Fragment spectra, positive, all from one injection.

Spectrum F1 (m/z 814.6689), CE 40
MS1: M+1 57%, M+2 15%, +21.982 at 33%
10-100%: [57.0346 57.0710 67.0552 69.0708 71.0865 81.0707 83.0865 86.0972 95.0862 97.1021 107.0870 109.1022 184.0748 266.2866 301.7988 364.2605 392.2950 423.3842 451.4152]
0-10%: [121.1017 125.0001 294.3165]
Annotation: Ion formula C47H93NO7P+; adduct and structure open. Estimated probability 0.97. Elutes at 8.6 min.
Peak assignments: 57.0346 = C3H5O+ | 57.0710 = C4H9+ | 67.0552 = C5H7+ | 69.0708 = C5H9+ | 71.0865 = C5H11+ | 81.0707 = C6H9+ | 83.0865 = C6H11+ | 86.0972 = C5H12N+ | 95.0862 = C7H11+ | 97.1021 = C7H13+ | 107.0870 = C8H11+ | 109.1022 = C8H13+ | 121.1017 = C9H13+ | 125.0001 = C2H6O4P+ | 184.0748 = C5H15NO4P+ | 266.2866 = C18H36N+ | 294.3165 = C20H40N+ | 392.2950 = C20H43NO4P+

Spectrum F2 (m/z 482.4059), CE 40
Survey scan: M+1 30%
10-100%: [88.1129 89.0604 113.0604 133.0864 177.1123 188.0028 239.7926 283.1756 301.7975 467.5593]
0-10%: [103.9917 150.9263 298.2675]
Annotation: C25H56NO7+; most likely C25H52O7 as [M+NH4]+. No structure assigned. This scan alone may not settle the call. Estimated probability 0.91. Elutes at 8.6 min.
Peak assignments: 113.0604 = C6H9O2+
Possible structures for C25H52O7 [M+NH4]+ (probability): 45% CCCCCCCCCCCCCOCCOCCOCCOCCOCCOCCO | 55% not listed

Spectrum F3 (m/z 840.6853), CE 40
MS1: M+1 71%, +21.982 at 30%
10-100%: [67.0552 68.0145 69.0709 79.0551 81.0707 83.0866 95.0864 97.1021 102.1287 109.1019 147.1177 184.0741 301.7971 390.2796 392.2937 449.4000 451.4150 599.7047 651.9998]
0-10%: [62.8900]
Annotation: C49H95NO7P+; most likely C49H94NO7P as [M+H]+. No structure assigned. Estimated probability 0.71. Elutes at 8.6 min.
Peak assignments: 67.0552 = C5H7+ | 68.0145 = C3H2NO+ | 69.0709 = C5H9+ | 79.0551 = C6H7+ | 81.0707 = C6H9+ | 83.0866 = C6H11+ | 95.0864 = C7H11+ | 97.1021 = C7H13+ | 102.1287 = C6H16N+ | 109.1019 = C8H13+ | 147.1177 = C11H15+ | 184.0741 = C5H15NO4P+ | 390.2796 = C20H41NO4P+ | 392.2937 = C20H43NO4P+

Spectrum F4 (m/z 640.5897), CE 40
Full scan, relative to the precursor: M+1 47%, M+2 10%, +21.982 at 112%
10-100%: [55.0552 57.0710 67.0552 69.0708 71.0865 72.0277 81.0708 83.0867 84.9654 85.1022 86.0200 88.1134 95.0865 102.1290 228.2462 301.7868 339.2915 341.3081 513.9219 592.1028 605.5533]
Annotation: Ion formula C39H78NO5+; adduct and structure open. Likely class: Glycerolipids. This scan alone may not settle the call. Estimated probability 0.97. Elutes at 8.6 min.
Peak assignments: 55.0552 = C4H7+ | 57.0710 = C4H9+ | 67.0552 = C5H7+ | 69.0708 = C5H9+ | 71.0865 = C5H11+ | 81.0708 = C6H9+ | 83.0867 = C6H11+ | 85.1022 = C6H13+ | 95.0865 = C7H11+ | 339.2915 = C21H39O3+ | 341.3081 = C21H41O3+ | 605.5533 = C39H73O4+ (H2O + NH3 lost)

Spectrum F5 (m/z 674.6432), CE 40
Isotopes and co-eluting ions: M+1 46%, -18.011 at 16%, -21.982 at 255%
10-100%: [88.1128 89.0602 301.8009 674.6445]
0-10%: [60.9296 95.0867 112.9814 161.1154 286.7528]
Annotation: Ion formula C42H85NNaO3+; adduct and structure open. This ion alone may not settle the call. Elutes at 8.6 min.

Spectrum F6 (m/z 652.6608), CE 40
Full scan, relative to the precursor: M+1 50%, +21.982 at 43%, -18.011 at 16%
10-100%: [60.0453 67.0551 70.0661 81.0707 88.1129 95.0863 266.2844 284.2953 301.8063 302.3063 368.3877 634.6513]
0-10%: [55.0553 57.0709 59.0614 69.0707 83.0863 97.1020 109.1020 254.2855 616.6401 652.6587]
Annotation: Likely the lipid Cer 42:0;O2 (C42H85NO3, [M+H]+). Estimated probability 0.89. Elutes at 8.7 min.
Peak assignments: 55.0553 = C4H7+ | 57.0709 = C4H9+ | 60.0453 = C2H6NO+ | 67.0551 = C5H7+ | 69.0707 = C5H9+ | 70.0661 = C4H8N+ | 81.0707 = C6H9+ | 83.0863 = C6H11+ | 88.1129 = C5H14N+ | 95.0863 = C7H11+ | 97.1020 = C7H13+ | 109.1020 = C8H13+ | 254.2855 = C17H36N+ | 652.6587 = C42H86NO3+ precursor

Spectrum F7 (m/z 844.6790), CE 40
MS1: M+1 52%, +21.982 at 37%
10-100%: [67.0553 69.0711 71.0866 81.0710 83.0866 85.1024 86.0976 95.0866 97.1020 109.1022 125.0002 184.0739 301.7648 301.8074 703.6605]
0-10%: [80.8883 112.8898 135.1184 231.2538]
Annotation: Ion formula C48H95NO8P+; adduct and structure open. Estimated probability 0.99. Elutes at 8.7 min.
Peak assignments: 67.0553 = C5H7+ | 69.0711 = C5H9+ | 71.0866 = C5H11+ | 81.0710 = C6H9+ | 83.0866 = C6H11+ | 85.1024 = C6H13+ | 86.0976 = C5H12N+ | 95.0866 = C7H11+ | 97.1020 = C7H13+ | 109.1022 = C8H13+ | 125.0002 = C2H6O4P+ | 135.1184 = C10H15+ | 184.0739 = C5H15NO4P+

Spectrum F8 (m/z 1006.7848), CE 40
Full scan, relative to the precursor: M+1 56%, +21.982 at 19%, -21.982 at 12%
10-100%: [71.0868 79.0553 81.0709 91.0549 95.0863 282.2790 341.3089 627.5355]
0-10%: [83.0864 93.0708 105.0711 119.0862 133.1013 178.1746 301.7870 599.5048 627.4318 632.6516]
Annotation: By mass alone: 119.0862 C9H11+, 105.0711 C8H9+, 95.0863 C7H11+, 93.0708 C7H9+, 91.0549 C7H7+, 83.0864 C6H11+, 81.0709 C6H9+, 79.0553 C6H7+. No formula scored well. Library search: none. Elutes at 8.7 min.

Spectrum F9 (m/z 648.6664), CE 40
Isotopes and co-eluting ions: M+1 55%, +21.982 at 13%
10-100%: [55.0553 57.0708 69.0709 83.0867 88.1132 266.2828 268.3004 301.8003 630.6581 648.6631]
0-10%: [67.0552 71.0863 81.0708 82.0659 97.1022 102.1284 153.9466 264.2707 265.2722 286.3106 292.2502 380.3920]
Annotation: Tentative composition C43H86NO2+. This scan alone may not settle the call. Elutes at 8.7 min.

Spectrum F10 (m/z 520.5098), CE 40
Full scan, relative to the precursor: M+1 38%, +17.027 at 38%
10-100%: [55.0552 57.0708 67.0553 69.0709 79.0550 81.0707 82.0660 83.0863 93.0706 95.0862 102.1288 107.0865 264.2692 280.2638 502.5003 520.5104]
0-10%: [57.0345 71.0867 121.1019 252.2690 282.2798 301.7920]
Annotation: Ion formula C34H66NO2+; adduct and structure open. Estimated probability 0.99. Elutes at 8.7 min.
Peak assignments: 55.0552 = C4H7+ | 57.0345 = C3H5O+ | 57.0708 = C4H9+ | 67.0553 = C5H7+ | 69.0709 = C5H9+ | 71.0867 = C5H11+ | 79.0550 = C6H7+ | 81.0707 = C6H9+ | 82.0660 = C5H8N+ | 83.0863 = C6H11+ | 93.0706 = C7H9+ | 95.0862 = C7H11+ | 102.1288 = C6H16N+ | 107.0865 = C8H11+ | 121.1019 = C9H13+ | 502.5003 = C34H64NO+ (H2O lost) | 520.5104 = C34H66NO2+ precursor

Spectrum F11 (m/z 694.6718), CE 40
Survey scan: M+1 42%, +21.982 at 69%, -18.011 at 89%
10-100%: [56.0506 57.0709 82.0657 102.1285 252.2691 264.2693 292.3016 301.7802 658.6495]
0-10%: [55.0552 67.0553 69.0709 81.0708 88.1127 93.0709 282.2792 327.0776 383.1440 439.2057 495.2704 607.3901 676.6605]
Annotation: Ion formula C44H88NO4+; adduct and structure open. Elutes at 8.7 min.

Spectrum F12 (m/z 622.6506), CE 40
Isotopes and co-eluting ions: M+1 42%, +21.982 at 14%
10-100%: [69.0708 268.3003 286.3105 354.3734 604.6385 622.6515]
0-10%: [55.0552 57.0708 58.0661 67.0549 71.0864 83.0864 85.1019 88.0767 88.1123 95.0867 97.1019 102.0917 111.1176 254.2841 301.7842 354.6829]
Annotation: Tentative composition C41H84NO2+. Elutes at 8.7 min.

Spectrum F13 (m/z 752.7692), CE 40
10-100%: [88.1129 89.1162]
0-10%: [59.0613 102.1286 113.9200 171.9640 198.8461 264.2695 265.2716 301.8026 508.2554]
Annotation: By mass alone: 88.1129 C5H14N+, 59.0613 C2H7N2+. No formula scored well. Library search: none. The spectrum may be mixed. Elutes at 8.7 min.

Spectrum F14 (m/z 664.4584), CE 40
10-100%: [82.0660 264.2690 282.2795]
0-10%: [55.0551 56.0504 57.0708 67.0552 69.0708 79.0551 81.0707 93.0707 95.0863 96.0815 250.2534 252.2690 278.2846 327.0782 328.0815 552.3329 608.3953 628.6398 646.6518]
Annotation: Ion formula C42H64O4P+; adduct and structure open. The selected precursor is its M+1 isotope peak. The spectrum may be mixed. Elutes at 8.8 min.

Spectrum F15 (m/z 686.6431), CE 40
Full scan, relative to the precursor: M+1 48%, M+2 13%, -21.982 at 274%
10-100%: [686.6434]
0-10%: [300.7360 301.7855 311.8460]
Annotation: Ion formula C43H85NNaO3+; adduct and structure open. This ion alone may not settle the call. Elutes at 8.8 min.

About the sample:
Sample origin: Homo sapiens
Instrument: Thermo Q Exactive HF hybrid Orbitrap
Sample: time: 4 days; strain: A549; treatment: mock infection (DMEM only); material: A549 cells
Project: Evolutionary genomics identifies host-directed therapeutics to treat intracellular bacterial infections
